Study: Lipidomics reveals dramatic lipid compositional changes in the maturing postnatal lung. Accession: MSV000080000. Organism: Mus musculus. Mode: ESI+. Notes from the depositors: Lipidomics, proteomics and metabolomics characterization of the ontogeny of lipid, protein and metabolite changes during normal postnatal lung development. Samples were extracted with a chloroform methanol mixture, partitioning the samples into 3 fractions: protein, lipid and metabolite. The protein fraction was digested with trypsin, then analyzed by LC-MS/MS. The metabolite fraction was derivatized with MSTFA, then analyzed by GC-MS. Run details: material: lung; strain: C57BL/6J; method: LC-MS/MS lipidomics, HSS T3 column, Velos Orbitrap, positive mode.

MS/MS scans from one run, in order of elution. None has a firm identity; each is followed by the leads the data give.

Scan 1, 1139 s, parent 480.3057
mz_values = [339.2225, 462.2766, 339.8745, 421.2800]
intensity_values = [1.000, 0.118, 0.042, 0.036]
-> Tentative composition C23H47NO7P+. This scan alone may not settle the call.

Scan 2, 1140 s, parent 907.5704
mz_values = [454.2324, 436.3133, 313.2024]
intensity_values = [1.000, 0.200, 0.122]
annotation = ["C23H37NO6P+", "", ""]
-> Composition C42H89N2O14P2+; not identified further. This scan alone may not settle the call.

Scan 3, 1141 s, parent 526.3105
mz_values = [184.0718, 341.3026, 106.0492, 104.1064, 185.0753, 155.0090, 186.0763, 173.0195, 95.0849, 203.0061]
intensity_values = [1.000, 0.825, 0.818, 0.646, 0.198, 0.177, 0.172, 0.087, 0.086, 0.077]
annotation = ["C5H15NO4P+", "C21H41O3+ (loss of C3H8NO6P)", "C3H8NO3+", "C5H14NO+", "", "C3H8O5P+", "", "C3H10O6P+", "C7H11+", ""]
-> Probably LPS 18:0, C24H48NO9P, as [M+H]+.
